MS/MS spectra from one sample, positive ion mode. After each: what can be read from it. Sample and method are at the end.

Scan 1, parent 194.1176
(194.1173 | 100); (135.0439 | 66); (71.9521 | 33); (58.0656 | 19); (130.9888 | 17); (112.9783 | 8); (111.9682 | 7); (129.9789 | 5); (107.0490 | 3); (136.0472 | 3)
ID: Ion C11H16NO2+, likely [M]+ of C11H16NO2; structure open. Estimated probability 0.81. Eluted at 4.4 min.
Ranked candidates for C11H16NO2 [M]+: 0.48 (4-carboxyphenyl)methyl-trimethylazanium, C[N+](C)(C)Cc1ccc(C(=O)O)cc1; 0.03 (3-carboxyphenyl)methyl-trimethylazanium, C[N+](C)(C)Cc1cccc(C(=O)O)c1; 0.49 none of these
Peak assignments: 58.0656: C3H8N+; 107.0490: C7H7O+; 135.0439: C8H7O2+; 194.1173: C11H16NO2+ precursor

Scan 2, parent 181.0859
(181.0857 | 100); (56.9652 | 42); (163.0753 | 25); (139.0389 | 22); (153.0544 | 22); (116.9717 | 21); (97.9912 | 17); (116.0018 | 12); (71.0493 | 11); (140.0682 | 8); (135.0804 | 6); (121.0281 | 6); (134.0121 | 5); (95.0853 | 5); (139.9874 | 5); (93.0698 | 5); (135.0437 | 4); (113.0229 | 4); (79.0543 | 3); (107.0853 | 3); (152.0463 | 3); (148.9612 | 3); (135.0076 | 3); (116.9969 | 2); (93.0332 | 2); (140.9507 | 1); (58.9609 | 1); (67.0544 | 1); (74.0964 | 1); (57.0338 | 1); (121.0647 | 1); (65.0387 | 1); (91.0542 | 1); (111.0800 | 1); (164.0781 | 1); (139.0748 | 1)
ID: Ion C10H13O3+, likely [M+H]+ of C10H12O3; structure open. Eluted at 4.4 min.

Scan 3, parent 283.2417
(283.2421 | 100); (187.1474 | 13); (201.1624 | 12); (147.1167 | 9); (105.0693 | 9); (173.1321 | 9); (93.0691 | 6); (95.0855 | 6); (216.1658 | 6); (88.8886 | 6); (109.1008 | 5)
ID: Ion formula probably C21H31+. Estimated probability 0.76. Eluted at 4.5 min.
Peak assignments: 93.0691: C7H9+; 95.0855: C7H11+; 105.0693: C8H9+; 109.1008: C8H13+; 147.1167: C11H15+; 173.1321: C13H17+; 187.1474: C14H19+; 283.2421: C21H31+ precursor

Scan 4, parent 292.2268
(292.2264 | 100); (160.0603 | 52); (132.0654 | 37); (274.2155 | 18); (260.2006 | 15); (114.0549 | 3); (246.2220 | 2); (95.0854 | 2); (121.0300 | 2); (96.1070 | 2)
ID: Composition C18H30NO2+; not identified further. A better scan would help confirm this. Eluted at 4.5 min.

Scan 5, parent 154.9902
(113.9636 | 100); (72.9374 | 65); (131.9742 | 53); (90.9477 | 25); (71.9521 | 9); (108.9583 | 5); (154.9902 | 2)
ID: Reads as inorganic or metal-containing ion. Estimated probability 0.80. Eluted at 4.5 min.

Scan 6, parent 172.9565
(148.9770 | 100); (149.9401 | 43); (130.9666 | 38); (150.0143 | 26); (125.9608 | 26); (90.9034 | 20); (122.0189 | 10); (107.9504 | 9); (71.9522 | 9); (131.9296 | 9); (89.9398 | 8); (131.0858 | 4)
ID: Reads as inorganic or metal-containing ion. Estimated probability 0.80. Eluted at 4.5 min.

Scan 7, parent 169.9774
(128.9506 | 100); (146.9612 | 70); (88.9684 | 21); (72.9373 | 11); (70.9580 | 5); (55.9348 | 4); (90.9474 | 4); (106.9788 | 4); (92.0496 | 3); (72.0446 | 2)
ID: Reads as inorganic or metal-containing ion. Estimated probability 0.80. Eluted at 4.6 min.

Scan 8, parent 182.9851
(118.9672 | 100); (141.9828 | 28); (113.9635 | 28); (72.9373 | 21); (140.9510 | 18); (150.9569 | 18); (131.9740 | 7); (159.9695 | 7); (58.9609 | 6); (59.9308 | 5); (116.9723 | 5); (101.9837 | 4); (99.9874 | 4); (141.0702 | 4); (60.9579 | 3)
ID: Reads as inorganic or metal-containing ion. Estimated probability 0.80. Eluted at 4.6 min.

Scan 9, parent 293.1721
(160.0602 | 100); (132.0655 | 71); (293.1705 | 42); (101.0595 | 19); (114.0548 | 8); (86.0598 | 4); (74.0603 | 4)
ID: By mass alone: 160.0602 C6H10NO4+, 132.0655 C5H10NO3+, 114.0548 C5H8NO2+, 101.0595 C5H9O2+. No formula scored well. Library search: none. Eluted at 4.6 min.

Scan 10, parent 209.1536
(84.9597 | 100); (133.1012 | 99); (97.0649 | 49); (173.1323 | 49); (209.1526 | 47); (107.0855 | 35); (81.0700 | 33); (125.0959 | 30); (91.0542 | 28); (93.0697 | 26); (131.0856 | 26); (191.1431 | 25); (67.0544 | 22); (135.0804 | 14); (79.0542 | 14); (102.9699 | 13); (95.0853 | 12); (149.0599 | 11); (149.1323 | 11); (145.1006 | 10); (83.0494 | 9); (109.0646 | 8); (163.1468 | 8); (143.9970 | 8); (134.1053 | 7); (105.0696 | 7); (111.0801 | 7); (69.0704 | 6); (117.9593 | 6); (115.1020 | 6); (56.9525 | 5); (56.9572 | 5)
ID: Composition C13H21O2+; not identified further. Estimated probability 0.99. Eluted at 4.6 min.
Peak assignments: 67.0544: C5H7+; 69.0704: C5H9+; 79.0542: C6H7+; 81.0700: C6H9+; 83.0494: C5H7O+; 91.0542: C7H7+; 93.0697: C7H9+; 95.0853: C7H11+; 97.0649: C6H9O+; 105.0696: C8H9+; 107.0855: C8H11+; 109.0646: C7H9O+; 111.0801: C7H11O+; 125.0959: C8H13O+; 131.0856: C10H11+; 133.1012: C10H13+; 135.0804: C9H11O+; 145.1006: C11H13+; 149.1323: C11H17+; 173.1323: C13H17+; 191.1431: C13H19O+; 209.1526: C13H21O2+ precursor

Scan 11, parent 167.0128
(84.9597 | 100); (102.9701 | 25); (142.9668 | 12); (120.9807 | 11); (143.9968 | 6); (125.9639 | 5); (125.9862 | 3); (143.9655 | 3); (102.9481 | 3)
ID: Reads as inorganic or metal-containing ion. Estimated probability 0.80. Eluted at 4.7 min.

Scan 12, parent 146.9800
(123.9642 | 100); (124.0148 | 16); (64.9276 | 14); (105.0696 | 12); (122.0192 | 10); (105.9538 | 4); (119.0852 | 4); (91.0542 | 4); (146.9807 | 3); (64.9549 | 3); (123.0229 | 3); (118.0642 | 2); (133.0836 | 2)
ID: Reads as inorganic or metal-containing ion. A better scan would help confirm this. Estimated probability 0.71. Eluted at 4.7 min.

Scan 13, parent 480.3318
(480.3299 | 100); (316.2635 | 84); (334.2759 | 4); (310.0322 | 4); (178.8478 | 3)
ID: Ion formula probably C27H46NO6+. Class: Steroids and steroid derivatives. Estimated probability 0.90. Eluted at 4.8 min.
Peak assignments: 316.2635: C21H34NO+; 480.3299: C27H46NO6+ precursor

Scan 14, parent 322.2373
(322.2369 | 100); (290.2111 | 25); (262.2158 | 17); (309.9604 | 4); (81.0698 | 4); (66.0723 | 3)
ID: Ion C19H32NO3+, likely [M+H]+ of C19H31NO3; structure open. Estimated probability 0.72. Eluted at 4.8 min.
Ranked candidates for C19H31NO3 [M+H]+: 0.08 COC(=O)C(C)(C)CC(CCCCO)CCCc1cccnc1; 0.06 COC1CCC(CN2C(=O)CC(CC3CCCCC3)C2=O)CC1; 0.06 COC(=O)CC1(CN2CC3(CCCCC3)CC2=O)CCCCC1 (in silico); 0.80 none of these
Peak assignments: 81.0698: C6H9+; 262.2158: C17H28NO+; 290.2111: C18H28NO2+; 322.2369: C19H32NO3+ precursor

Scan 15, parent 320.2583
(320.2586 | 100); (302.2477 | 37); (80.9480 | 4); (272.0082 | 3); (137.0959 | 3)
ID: Ion C20H34NO2+, likely [M+H]+ of C20H33NO2; structure open. Estimated probability 0.74. Eluted at 4.8 min.
Ranked candidates for C20H33NO2 [M+H]+: 0.08 CC(O)C1CCC2C3CCC4NC(=O)CCC4(C)C3CCC12C; 0.04 CC12CCCC1C1CCC3CC(=O)NC(CO)CC3(C)C1CC2; 0.03 CC1CC2C3CCC4N(C)C(=O)CC(O)C4(C)C3CCC2(C)C1; 0.85 none of these
Peak assignments: 137.0959: C9H13O+; 302.2477: C20H32NO+; 320.2586: C20H34NO2+ precursor

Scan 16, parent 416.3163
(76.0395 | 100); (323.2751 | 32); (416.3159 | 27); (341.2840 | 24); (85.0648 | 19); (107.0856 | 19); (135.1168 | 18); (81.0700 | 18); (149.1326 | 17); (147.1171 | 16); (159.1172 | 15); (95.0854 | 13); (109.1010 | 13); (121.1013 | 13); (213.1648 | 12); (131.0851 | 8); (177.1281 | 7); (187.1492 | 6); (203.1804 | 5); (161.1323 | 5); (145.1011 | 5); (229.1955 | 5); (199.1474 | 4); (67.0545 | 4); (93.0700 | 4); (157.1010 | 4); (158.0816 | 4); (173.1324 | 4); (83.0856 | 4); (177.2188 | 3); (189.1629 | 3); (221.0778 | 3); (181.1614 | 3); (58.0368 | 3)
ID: [M+H-H2O]+ of C26H43NO4, probably Glycolithocholic acid, CC(CCC(=O)NCC(=O)O)C1CCC2C3CCC4CC(O)CCC4(C)C3CCC12C. Class: Steroids and steroid derivatives. Estimated probability 0.81. Eluted at 4.8 min.
Ranked candidates for C26H43NO4 [M+H-H2O]+: 0.81 Glycolithocholic acid, CC(CCC(=O)NCC(=O)O)C1CCC2C3CCC4CC(O)CCC4(C)C3CCC12C; 0.19 none of these
Peak assignments: 67.0545: C5H7+; 76.0395: C2H6NO2+; 81.0700: C6H9+; 85.0648: C5H9O+; 93.0700: C7H9+; 95.0854: C7H11+; 107.0856: C8H11+; 109.1010: C8H13+; 121.1013: C9H13+; 131.0851: C10H11+; 135.1168: C10H15+; 145.1011: C11H13+; 147.1171: C11H15+; 149.1326: C11H17+; 157.1010: C12H13+; 158.0816: C7H12NO3+ (piece *C(C)CCC(=O)NCC(=O)O); 159.1172: C12H15+; 161.1323: C12H17+; 173.1324: C13H17+; 177.1281: C12H17O+; 199.1474: C15H19+; 229.1955: C17H25+; 341.2840: C24H37O+; 416.3159: C26H42NO3+ precursor

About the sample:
Organism: Homo sapiens
Acquired on: Q Exactive
Sampling clock time: 8:05
Method: C18 positive mode Q Exactive
Clinical group: healthy baseline
Extract: methanol-water (4:1)
Time: Visit1
Material: blood plasma
Project: ONR Primary - Human-Plasma
MassIVE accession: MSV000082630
